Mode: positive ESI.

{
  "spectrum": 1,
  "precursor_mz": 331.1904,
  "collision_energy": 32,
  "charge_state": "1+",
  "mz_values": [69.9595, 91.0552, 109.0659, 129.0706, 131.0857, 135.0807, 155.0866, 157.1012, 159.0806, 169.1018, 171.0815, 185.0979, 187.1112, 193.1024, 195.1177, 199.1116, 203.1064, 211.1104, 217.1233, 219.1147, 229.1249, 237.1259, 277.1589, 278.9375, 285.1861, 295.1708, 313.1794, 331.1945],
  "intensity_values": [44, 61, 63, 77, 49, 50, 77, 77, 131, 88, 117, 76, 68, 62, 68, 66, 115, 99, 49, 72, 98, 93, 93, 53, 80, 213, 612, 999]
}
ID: Losses from the precursor: H2O to 313.1794, CH2O2 to 285.1861, 3 H2O to 277.1589. Low-mass fragments fit 169.1018 C13H13+, 157.1012 C12H13+, 135.0807 C9H11O+, 131.0857 C10H11+. RT = 688 s

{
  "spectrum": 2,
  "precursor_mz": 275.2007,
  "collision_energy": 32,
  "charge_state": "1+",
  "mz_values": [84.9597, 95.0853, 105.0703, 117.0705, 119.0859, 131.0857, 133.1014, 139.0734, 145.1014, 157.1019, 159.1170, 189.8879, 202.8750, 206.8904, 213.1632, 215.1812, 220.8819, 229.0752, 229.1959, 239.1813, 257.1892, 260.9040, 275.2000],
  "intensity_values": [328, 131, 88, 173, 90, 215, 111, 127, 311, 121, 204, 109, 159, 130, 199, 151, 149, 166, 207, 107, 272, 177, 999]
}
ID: Ion formula C18H27O2+; adduct and structure open. RT = 687 s

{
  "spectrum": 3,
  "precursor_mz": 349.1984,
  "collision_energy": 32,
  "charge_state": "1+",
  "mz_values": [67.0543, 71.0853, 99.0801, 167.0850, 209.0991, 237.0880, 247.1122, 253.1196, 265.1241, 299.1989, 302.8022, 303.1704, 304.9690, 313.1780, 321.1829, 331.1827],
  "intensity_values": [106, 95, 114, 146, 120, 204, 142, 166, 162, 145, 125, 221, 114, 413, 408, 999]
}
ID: Losses from the precursor: 2 H2O to 313.1780. Low-mass fragments fit 99.0801 C6H11O+, 71.0853 C5H11+, 67.0543 C5H7+. RT = 688 s

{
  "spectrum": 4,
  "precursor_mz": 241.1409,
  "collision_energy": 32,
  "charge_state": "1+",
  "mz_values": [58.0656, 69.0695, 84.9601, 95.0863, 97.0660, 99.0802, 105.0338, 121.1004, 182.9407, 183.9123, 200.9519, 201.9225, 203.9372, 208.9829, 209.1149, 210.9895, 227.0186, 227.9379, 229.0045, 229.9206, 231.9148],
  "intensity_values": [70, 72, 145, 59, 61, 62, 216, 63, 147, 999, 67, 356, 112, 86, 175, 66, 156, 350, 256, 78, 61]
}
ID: Low-mass fragments fit 99.0802 C6H11O+, 69.0695 C5H9+, 58.0656 C3H8N+. The spectrum may be mixed. RT = 687 s

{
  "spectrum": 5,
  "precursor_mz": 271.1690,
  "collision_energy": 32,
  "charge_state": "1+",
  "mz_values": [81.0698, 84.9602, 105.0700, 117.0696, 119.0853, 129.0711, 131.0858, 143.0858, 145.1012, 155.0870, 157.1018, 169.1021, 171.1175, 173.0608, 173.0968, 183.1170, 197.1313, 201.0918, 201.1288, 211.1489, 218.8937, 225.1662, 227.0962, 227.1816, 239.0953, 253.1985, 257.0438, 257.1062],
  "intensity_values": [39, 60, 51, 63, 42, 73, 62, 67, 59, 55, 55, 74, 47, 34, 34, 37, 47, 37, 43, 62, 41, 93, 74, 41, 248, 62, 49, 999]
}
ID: Ion formula C18H23O2+; adduct and structure open. A better scan would help confirm this. Some main peaks are unassigned, so the spectrum may be mixed. The spectrum may be mixed. RT = 687 s

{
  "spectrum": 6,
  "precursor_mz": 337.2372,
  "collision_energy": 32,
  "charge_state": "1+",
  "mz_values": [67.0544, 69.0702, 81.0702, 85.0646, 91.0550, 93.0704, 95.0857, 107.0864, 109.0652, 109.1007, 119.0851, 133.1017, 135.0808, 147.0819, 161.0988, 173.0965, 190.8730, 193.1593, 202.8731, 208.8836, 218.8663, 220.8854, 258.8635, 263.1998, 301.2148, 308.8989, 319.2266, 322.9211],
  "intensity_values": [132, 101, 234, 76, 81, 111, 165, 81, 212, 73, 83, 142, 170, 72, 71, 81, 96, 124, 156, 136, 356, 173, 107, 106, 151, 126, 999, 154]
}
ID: Ion C20H33O4+, likely [M+H]+ of C20H32O4; structure open. The spectrum may be mixed. RT = 689 s.
Chance of each structure for C20H32O4 [M+H]+: Bicyclo Prostaglandin E1, CCCCC1C(=O)CCC2C(CCCCCCC(=O)O)C(=O)CC12 (19%); PGB1, CCCCCC(O)C=CC1=C(CCCCCCC(=O)O)C(=O)CC1 (13%); CCCCCC(O)C=CC1=C(CCCCCCC(=O)O)CCC1=O (4%); other (64%)
Annotated peaks: 67.0544 C5H7+; 69.0702 C5H9+; 81.0702 C6H9+; 85.0646 C5H9O+; 91.0550 C7H7+; 93.0704 C7H9+; 95.0857 C7H11+; 107.0864 C8H11+; 109.0652 C7H9O+; 109.1007 C8H13+; 119.0851 C9H11+; 133.1017 C10H13+; 135.0808 C9H11O+; 173.0965 C12H13O+ loss of C8H20O3; 193.1593 C13H21O+ loss of C7H12O3; 319.2266 C20H31O3+ loss of H2O

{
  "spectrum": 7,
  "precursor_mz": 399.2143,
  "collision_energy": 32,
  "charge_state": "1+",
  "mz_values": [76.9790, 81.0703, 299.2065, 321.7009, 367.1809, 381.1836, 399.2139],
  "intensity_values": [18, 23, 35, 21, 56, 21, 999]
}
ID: Ion formula probably C22H32NaO5+. A better scan would help confirm this. RT = 687 s

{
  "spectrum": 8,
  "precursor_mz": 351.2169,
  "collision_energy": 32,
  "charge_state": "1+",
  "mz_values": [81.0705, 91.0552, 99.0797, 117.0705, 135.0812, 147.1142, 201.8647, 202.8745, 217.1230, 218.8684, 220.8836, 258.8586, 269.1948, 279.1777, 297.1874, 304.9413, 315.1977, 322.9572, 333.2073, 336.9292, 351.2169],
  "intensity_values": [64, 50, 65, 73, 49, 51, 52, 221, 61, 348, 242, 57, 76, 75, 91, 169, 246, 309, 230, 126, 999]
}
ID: Ion formula probably C20H31O5+. RT = 688 s

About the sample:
Acquired on: Thermo Q Exactive HF-X Orbitrap
Run type: pooled QC
Sample: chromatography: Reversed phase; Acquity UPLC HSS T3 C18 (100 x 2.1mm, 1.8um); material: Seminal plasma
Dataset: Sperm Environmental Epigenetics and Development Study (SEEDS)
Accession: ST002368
